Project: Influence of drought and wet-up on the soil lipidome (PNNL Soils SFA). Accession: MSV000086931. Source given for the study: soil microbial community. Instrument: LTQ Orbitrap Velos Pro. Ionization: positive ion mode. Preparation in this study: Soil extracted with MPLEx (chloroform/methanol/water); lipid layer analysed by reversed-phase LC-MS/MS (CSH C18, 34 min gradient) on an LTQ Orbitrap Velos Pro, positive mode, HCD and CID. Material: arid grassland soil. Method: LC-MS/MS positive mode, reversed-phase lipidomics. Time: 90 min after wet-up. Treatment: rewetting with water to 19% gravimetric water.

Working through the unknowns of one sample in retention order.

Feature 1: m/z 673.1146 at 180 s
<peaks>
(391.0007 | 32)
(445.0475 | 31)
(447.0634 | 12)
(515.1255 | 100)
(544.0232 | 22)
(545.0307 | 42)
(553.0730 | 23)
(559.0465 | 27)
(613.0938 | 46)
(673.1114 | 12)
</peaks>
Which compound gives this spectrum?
Mass differences fit C2H4O2 to 613.0938.

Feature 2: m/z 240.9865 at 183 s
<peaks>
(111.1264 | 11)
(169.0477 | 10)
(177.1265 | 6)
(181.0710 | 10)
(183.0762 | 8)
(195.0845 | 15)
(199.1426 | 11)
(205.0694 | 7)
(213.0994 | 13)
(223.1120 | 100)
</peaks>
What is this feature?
Likely inorganic or metal-containing ion. A better scan would help confirm this. Confidence 0.78.

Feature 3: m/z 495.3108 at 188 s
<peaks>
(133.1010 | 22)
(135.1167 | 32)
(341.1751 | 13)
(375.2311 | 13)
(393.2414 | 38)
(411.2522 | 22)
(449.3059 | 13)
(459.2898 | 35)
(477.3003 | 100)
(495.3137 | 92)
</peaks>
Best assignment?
Tentative formulas, best first: C31H43O5+ (score 0.75, explains 89%). Assuming C31H43O5+: fragment formulas: 477.3003 C31H41O4+, 459.2898 C31H39O3+, 411.2522 C26H35O4+, 393.2414 C26H33O3+, 375.2311 C26H31O2+, 341.1751 C21H25O4+, 135.1167 C10H15+, 133.1010 C10H13+. Mass differences fit H2O to 477.3003, 2 H2O to 459.2898, CH2O2 to 449.3059.

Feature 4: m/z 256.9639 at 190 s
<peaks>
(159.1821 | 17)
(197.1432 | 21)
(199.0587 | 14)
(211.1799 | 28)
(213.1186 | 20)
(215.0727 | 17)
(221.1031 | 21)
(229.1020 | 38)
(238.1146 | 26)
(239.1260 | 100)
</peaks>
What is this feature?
Likely inorganic or metal-containing ion. A better scan would help confirm this. Confidence 0.78.

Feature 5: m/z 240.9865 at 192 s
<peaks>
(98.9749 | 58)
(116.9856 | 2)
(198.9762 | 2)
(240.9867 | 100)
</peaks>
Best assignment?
Likely inorganic or metal-containing ion. Confidence 0.80.

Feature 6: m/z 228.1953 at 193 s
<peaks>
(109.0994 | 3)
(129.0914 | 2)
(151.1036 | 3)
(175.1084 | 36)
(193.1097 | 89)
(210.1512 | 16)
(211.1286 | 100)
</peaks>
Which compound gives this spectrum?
Tentative composition C13H26NO2+. A better scan would help confirm this. Much of the strong signal is not assigned to this ion.

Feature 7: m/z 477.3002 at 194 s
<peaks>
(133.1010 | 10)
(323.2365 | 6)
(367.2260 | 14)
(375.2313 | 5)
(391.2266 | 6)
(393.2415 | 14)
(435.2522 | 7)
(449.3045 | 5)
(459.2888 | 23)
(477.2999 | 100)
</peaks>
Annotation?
Tentative composition C31H41O4+. Possibly formed in the source. Confidence 0.77.
Peak assignments: 477.2999 = C31H41O4+ (precursor) | 459.2888 = C31H39O3+ (loss of H2O) | 449.3045 = C30H41O3+ (loss of CO) | 435.2522 = C28H35O4+ (loss of C3H6) | 393.2415 = C26H33O3+ (loss of C5H8O) | 391.2266 = C26H31O3+ (loss of C5H10O) | 375.2313 = C26H31O2+ | 367.2260 = C24H31O3+ | 323.2365 = C23H31O+ | 133.1010 = C10H13+

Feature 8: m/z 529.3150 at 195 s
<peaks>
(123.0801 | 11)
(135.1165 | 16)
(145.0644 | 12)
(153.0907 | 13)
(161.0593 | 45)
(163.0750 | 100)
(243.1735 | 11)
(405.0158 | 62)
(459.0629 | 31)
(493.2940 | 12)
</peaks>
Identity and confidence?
Mass differences fit 2 H2O to 493.2940. By mass alone: 135.1165 C10H15+, 123.0801 C8H11O+.

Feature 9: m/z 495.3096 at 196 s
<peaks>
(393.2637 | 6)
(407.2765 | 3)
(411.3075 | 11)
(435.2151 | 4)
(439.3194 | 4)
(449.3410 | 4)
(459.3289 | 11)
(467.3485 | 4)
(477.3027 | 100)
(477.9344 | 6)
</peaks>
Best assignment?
Tentative composition C31H43O5+. Another ion of the same compound would help confirm this.

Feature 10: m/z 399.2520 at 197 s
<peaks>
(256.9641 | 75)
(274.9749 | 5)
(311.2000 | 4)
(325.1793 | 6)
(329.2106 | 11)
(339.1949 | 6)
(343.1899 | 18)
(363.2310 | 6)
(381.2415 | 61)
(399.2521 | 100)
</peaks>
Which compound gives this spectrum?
C25H35O4+; most likely C25H34O4 as [M+H]+. No structure assigned. Confidence 0.75.
Peak assignments: 399.2521 = C25H35O4+ (precursor) | 381.2415 = C25H33O3+ (loss of H2O) | 363.2310 = C25H31O2+ (loss of 2 H2O) | 343.1899 = C21H27O4+ (loss of C4H8) | 339.1949 = C22H27O3+ (loss of C3H8O) | 329.2106 = C21H29O3+ (loss of C4H6O) | 325.1793 = C21H25O3+ (loss of C4H10O) | 311.2000 = C21H27O2+ (loss of C4H8O2)
Possible structures for C25H34O4 [M+H]+ (probability): C=C(C)C1CC23C(=O)C(C(=O)C(C)C)=C(O)C(CC=C(C)C)(CC2C1(C)C)C3=O (14%) | CC(C)=CCC1(CC=C(C)C)C(=O)C(C(=O)C(C)C)=C(O)C2=C1OC(C)(C)C=C2 (5%) | other (81%)

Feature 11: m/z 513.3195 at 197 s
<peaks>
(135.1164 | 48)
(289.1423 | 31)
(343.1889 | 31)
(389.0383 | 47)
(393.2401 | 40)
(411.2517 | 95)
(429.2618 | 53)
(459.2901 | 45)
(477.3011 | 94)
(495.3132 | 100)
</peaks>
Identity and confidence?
C31H45O6+; most likely C31H44O6 as [M+H]+. No structure assigned. Confidence 0.93.
Peak assignments: 459.2901 = C31H39O3+ (loss of 3 H2O) | 429.2618 = C26H37O5+ (loss of C5H8O) | 411.2517 = C26H35O4+ | 393.2401 = C26H33O3+ | 343.1889 = C21H27O4+ | 289.1423 = C17H21O4+ | 135.1164 = C10H15+

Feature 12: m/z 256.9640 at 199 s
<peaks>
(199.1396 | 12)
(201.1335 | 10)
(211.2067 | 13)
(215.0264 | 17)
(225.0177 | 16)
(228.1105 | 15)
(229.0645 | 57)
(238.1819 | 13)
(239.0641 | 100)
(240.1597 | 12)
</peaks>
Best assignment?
Likely inorganic or metal-containing ion. A better scan would help confirm this. Confidence 0.78.

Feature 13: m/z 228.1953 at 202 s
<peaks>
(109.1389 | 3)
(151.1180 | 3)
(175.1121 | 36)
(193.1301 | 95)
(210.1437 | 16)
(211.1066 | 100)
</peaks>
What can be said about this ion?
Ion formula C13H26NO2+; adduct and structure open. A better scan would help confirm this. Much of the strong signal is not assigned to this ion.

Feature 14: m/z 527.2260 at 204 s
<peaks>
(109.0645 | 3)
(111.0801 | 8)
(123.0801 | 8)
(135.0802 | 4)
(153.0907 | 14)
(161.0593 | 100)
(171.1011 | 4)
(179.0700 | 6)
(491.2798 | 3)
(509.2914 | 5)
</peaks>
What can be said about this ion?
Tentative formulas, best first: C29H35O9+ (score 0.78, explains 83%). Assuming C29H35O9+: main product ions: 179.0700 C10H11O3+, 171.1011 C9H15O3+, 161.0593 C10H9O2+, 153.0907 C9H13O2+, 123.0801 C8H11O+, 111.0801 C7H11O+.

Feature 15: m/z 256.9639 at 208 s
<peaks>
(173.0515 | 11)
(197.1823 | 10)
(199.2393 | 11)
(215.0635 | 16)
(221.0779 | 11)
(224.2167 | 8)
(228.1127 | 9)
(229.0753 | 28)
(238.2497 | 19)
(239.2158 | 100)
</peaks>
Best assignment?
Likely inorganic or metal-containing ion. A better scan would help confirm this. Confidence 0.78.
